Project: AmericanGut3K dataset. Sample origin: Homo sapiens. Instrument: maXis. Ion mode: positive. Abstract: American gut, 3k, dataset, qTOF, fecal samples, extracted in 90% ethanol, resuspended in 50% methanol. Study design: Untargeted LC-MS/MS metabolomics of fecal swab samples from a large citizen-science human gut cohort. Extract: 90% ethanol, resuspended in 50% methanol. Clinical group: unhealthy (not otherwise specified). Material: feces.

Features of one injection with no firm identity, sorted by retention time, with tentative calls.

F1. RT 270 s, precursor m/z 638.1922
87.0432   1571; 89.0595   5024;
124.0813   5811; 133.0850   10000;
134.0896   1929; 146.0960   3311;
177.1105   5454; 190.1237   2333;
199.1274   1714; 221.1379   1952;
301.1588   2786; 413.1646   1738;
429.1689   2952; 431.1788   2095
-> Low-mass fragments fit 146.0960 C10H12N+, 89.0595 C4H9O2+, 87.0432 C4H7O2+.

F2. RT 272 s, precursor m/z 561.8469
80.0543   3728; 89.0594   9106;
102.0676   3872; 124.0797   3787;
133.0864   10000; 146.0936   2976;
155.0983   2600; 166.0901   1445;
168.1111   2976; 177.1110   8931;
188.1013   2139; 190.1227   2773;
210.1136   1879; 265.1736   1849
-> Low-mass fragments fit 133.0864 C6H13O3+, 89.0594 C4H9O2+.

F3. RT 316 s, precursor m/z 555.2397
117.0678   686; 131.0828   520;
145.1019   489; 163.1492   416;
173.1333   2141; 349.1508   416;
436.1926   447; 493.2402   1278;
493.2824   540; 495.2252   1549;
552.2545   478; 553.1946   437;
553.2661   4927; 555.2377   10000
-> Best ion formula, uncertain: C25H40NaO12+. A better scan would help confirm this.

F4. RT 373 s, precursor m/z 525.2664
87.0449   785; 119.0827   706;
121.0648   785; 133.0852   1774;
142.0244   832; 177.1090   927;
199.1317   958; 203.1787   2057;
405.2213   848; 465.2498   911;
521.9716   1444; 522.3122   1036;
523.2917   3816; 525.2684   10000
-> Low-mass fragments fit 121.0648 C8H9O+, 87.0449 C4H7O2+.

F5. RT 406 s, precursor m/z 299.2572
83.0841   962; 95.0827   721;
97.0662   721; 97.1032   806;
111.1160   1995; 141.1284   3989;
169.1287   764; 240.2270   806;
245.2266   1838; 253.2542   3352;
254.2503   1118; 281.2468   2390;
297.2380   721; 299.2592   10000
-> Best ion formula, uncertain: C18H35O3+. A better scan would help confirm this.

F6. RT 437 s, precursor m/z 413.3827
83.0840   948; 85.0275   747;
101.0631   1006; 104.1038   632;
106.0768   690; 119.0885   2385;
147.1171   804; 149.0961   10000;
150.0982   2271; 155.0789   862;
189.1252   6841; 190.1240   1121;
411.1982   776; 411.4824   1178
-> Low-mass fragments fit 149.0961 C10H13O+, 147.1171 C11H15+, 85.0275 C4H5O2+.

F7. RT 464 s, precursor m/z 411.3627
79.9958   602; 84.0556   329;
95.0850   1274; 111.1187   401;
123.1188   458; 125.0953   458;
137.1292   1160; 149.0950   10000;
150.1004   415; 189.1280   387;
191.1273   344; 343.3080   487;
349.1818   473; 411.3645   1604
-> Best ion formula, uncertain: C29H47O+. This ion alone may not settle the call.
Peaks: m/z 95.0850 C7H11+; m/z 125.0953 C8H13O+; m/z 149.0950 C10H13O+; m/z 411.3645 C29H47O+ precursor

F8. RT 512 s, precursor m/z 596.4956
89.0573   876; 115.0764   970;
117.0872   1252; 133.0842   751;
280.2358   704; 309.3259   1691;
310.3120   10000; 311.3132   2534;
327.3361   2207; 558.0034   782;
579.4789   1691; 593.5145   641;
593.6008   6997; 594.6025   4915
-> No confident match or formula.

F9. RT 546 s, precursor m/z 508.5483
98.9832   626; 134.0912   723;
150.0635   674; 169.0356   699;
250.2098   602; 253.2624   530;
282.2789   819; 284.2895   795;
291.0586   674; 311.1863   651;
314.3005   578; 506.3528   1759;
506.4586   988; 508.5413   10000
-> Best ion formula, uncertain: C34H70NO+. A better scan would help confirm this.

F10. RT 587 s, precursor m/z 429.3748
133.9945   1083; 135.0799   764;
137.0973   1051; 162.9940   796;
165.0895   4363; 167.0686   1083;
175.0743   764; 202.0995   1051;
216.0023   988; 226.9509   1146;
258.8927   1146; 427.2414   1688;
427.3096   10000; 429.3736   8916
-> The ion is C29H49O2+. A better scan would help confirm this.
